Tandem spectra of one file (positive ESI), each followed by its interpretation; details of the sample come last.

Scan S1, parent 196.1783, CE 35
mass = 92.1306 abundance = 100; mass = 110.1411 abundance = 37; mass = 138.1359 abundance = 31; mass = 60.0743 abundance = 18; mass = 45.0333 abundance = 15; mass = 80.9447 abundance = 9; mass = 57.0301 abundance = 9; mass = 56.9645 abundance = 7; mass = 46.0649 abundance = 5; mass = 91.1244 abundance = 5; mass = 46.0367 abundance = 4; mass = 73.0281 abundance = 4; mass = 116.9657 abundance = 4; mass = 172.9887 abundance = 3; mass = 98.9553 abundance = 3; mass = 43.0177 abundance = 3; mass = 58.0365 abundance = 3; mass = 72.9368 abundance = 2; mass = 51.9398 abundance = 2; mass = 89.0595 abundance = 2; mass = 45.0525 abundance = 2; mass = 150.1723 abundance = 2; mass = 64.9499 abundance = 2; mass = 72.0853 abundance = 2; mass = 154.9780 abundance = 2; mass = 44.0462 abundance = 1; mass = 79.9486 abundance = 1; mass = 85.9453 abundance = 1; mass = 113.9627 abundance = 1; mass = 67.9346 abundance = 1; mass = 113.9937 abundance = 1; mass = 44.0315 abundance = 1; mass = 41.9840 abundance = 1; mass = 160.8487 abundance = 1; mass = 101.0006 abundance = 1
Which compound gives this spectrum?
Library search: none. No formula scored well. Low-mass fragments fit 46.0649 C2H8N+. Eluted at 1.8 min.

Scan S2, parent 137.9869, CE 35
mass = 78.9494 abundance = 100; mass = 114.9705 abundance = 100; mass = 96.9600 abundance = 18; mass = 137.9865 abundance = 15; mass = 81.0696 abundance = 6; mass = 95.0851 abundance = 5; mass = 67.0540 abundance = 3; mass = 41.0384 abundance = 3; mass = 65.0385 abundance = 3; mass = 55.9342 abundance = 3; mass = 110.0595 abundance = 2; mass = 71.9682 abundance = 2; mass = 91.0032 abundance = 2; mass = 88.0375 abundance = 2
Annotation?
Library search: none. No formula scored well. Eluted at 2.3 min.

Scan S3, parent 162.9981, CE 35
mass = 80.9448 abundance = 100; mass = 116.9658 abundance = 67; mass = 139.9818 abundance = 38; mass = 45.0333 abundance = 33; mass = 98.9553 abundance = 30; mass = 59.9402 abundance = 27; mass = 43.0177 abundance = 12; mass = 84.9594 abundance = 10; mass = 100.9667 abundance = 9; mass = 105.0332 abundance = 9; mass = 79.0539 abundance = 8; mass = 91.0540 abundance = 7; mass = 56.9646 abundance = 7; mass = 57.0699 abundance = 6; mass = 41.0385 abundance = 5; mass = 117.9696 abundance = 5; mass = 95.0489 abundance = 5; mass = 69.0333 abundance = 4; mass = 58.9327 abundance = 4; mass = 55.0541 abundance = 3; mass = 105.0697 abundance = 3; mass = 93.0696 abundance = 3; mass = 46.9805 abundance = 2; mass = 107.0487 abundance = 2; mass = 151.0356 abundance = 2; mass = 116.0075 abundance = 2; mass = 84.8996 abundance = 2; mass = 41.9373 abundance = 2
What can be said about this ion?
Likely inorganic or metal-containing ion. Confidence 0.80. Eluted at 2.4 min.

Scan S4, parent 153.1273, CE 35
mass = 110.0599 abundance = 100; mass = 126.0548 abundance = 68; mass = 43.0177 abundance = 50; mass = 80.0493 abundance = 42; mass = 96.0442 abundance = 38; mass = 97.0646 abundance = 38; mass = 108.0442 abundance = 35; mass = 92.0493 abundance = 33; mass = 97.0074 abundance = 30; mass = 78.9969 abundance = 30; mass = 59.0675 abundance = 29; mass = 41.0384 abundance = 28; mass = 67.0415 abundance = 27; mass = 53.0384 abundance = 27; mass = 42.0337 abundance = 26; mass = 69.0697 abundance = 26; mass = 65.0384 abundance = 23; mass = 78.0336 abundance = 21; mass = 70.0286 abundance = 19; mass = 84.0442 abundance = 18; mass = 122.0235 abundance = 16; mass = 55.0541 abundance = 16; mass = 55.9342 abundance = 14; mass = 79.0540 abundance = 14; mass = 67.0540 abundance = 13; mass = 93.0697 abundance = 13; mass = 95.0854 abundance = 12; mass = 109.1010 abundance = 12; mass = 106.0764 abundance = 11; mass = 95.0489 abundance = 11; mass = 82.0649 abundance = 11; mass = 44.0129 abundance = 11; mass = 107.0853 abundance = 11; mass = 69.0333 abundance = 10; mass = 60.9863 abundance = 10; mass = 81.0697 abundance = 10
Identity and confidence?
Tentative composition C10H17O+. A better scan would help confirm this. Some main peaks are unassigned, so the spectrum may be mixed. The spectrum may be mixed. Eluted at 2.6 min.

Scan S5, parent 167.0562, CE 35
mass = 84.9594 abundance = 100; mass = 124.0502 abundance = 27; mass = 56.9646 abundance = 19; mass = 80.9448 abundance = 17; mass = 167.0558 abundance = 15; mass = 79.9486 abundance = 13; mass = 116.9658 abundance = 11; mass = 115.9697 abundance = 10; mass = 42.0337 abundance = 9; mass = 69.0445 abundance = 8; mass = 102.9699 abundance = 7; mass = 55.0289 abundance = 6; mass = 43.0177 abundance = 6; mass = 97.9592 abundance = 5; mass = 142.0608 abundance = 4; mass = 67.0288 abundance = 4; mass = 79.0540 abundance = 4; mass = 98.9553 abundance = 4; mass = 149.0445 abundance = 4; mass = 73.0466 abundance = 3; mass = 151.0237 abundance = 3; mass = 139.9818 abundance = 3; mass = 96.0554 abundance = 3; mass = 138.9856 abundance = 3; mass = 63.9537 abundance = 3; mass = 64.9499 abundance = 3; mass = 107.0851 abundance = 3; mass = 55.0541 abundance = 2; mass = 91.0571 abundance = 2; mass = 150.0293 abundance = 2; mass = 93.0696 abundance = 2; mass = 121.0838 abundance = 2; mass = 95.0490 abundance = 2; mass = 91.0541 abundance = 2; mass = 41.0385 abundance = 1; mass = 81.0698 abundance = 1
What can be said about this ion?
Ion formula C6H7N4O2+; adduct and structure open. A better scan would help confirm this. Some main peaks are unassigned, so the spectrum may be mixed. Eluted at 3.1 min.

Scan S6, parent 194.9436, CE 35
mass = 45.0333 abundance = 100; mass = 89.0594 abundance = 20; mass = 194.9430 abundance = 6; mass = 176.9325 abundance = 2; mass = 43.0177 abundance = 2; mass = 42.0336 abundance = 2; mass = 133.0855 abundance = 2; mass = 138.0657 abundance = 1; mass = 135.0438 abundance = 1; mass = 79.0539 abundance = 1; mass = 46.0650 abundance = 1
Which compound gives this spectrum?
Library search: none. Ranked ion formulas (unconfirmed): C6H5Cl2OS+ 0.11. The spectrum may be mixed. Eluted at 3.2 min.

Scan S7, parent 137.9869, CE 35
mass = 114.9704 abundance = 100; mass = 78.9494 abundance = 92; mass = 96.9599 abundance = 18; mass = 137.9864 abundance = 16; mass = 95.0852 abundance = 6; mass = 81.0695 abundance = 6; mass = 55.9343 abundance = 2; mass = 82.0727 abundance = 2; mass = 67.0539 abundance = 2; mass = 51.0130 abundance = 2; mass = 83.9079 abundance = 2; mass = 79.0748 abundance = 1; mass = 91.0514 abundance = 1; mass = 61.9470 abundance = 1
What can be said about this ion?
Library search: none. No formula scored well. Eluted at 3.4 min.

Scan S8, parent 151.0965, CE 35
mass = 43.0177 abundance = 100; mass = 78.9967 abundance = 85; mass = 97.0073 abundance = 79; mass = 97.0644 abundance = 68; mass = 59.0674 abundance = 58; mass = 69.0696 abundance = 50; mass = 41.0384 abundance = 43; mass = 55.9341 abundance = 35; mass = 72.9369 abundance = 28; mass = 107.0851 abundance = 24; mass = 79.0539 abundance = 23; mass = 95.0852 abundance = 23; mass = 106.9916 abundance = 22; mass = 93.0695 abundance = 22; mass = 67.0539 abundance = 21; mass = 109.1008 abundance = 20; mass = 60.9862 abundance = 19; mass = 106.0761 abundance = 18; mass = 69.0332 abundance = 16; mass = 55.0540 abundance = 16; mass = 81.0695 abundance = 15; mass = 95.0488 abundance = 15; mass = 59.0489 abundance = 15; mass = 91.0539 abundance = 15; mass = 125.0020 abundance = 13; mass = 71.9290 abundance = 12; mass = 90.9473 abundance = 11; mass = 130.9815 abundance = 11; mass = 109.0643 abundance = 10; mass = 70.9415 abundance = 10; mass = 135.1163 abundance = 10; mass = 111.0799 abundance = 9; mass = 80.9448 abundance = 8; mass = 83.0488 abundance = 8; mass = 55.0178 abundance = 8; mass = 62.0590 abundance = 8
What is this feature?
Likely formula C6H14O4 ([M+H]+, ion C6H15O4+). Some main peaks are unassigned, so the spectrum may be mixed. Eluted at 3.5 min.

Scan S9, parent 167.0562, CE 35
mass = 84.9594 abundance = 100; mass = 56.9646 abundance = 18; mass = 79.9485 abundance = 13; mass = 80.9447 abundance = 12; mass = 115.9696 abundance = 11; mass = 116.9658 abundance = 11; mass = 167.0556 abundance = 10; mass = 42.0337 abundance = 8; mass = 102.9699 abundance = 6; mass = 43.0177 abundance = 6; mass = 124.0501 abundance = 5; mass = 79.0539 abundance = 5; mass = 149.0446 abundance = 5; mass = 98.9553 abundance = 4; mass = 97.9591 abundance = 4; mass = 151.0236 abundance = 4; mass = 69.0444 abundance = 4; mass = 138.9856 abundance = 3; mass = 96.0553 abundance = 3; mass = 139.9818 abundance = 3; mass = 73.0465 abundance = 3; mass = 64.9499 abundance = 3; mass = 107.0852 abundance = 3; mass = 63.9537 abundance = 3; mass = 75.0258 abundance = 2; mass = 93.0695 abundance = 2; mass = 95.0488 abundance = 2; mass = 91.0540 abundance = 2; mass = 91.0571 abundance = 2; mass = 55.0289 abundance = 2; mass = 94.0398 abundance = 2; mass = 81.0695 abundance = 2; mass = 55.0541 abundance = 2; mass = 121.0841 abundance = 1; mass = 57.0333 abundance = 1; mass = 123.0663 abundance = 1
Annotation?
Tentative composition C6H7N4O2+. A better scan would help confirm this. Some main peaks are unassigned, so the spectrum may be mixed. Eluted at 3.8 min.

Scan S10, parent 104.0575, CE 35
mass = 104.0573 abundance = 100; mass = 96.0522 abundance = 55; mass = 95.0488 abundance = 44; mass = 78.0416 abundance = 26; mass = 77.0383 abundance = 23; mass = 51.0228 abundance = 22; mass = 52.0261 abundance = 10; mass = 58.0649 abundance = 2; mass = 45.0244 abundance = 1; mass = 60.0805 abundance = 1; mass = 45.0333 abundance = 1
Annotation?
Ion formula C8H7+; adduct and structure open. What was isolated is the M+1 isotope of that ion. Eluted at 4.2 min.

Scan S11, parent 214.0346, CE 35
mass = 139.0022 abundance = 100; mass = 95.0124 abundance = 25 label = C5H3O2+; mass = 168.0287 abundance = 14 label = C7H6NO4+; mass = 172.9740 abundance = 7; mass = 192.9639 abundance = 6; mass = 190.9845 abundance = 6; mass = 72.9369 abundance = 5; mass = 174.9533 abundance = 5; mass = 55.9342 abundance = 3; mass = 90.9477 abundance = 3; mass = 80.9447 abundance = 2; mass = 90.9028 abundance = 2; mass = 67.0177 abundance = 2; mass = 43.0177 abundance = 1; mass = 144.9778 abundance = 1; mass = 69.0269 abundance = 1; mass = 72.0905 abundance = 1; mass = 49.9094 abundance = 1
Which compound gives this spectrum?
Tentative composition C8H8NO6+. Confidence 0.84. Eluted at 5.2 min.
Candidates for C8H7NO6 [M+H]+, with the chance of each: 5-((carboxymethyl)-carbamoyl)furan-2-carboxylic acid, O=C(O)CNC(=O)c1ccc(C(=O)O)o1 22%; O=C(O)CNC(=O)c1ccoc1C(=O)O (in silico) 5%; not listed 73%

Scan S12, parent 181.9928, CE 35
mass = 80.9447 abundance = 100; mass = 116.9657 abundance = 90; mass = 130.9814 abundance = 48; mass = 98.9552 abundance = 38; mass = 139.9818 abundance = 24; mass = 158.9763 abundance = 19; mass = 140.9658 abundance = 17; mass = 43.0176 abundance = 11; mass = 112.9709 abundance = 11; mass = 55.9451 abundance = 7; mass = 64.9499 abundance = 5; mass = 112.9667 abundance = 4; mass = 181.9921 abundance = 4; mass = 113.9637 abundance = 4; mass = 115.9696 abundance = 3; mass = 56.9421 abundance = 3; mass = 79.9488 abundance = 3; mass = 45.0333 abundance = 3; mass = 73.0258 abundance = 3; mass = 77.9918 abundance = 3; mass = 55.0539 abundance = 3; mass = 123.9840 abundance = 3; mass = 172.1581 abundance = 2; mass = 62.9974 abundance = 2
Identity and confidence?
Likely inorganic or metal-containing ion. Confidence 0.80. Eluted at 5.3 min.

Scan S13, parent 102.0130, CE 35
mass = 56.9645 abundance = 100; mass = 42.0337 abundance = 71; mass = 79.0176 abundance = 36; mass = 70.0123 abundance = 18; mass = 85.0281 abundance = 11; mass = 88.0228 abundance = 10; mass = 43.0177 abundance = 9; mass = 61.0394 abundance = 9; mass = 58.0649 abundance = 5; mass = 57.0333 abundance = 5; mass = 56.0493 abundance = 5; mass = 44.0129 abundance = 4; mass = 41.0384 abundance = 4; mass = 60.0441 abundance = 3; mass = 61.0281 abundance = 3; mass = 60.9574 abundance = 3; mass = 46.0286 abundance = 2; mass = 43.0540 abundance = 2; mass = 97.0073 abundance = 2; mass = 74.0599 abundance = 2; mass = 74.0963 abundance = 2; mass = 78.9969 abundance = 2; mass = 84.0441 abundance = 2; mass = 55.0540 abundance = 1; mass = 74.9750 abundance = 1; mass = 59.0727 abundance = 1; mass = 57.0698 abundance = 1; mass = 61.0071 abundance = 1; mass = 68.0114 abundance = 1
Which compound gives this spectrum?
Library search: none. No formula scored well. Low-mass fragments fit 43.0177 C2H3O+, 42.0337 C2H4N+. Eluted at 5.4 min.

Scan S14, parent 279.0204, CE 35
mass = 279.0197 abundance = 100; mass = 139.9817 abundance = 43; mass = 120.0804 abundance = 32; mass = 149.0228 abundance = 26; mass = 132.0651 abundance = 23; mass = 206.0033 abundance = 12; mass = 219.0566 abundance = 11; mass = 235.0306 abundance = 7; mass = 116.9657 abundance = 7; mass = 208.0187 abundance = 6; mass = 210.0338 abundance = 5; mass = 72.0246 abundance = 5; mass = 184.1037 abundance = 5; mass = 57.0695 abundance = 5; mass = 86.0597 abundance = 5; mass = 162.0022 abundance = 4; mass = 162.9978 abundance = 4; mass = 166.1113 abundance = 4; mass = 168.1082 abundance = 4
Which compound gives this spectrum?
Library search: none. No formula scored well. Mass differences fit CO2 to 235.0306. Low-mass fragments fit 57.0695 C4H9+. Eluted at 5.6 min.

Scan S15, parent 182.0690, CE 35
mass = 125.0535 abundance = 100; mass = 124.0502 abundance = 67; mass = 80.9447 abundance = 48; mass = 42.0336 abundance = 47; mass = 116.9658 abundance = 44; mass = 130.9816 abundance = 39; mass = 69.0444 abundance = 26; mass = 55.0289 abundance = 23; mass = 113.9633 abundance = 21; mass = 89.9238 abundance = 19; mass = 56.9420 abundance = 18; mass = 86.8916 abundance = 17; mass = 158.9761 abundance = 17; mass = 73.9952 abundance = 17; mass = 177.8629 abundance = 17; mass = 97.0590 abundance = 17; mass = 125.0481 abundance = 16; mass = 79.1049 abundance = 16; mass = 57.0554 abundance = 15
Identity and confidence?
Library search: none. No formula scored well. Low-mass fragments fit 55.0289 C2H3N2+, 42.0336 C2H4N+. The spectrum may be mixed. Eluted at 5.9 min.

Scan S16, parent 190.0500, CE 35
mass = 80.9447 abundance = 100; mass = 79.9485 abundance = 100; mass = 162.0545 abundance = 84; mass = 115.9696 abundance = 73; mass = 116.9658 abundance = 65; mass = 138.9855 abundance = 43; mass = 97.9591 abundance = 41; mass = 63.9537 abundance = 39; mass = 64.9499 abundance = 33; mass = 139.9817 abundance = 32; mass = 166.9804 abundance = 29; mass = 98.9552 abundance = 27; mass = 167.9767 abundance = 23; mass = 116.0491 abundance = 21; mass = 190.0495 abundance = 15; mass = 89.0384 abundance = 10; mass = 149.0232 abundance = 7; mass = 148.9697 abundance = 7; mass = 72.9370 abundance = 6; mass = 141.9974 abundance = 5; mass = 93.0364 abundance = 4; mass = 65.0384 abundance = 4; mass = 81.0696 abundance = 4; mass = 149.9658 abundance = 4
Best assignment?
Ion formula C10H8NO3+; adduct and structure open. A better scan would help confirm this. Some main peaks are unassigned, so the spectrum may be mixed. Eluted at 6.2 min.

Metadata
Source: Homo sapiens
Instrument: Thermo Orbitrap Fusion Lumos Tribrid
Study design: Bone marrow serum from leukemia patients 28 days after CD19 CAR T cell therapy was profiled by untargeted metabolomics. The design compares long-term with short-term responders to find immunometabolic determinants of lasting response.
Method: reversed-phase positive
Time: day 28 after CAR T infusion
Treatment: CD19 CAR T cell therapy
Material: bone marrow serum
Clinical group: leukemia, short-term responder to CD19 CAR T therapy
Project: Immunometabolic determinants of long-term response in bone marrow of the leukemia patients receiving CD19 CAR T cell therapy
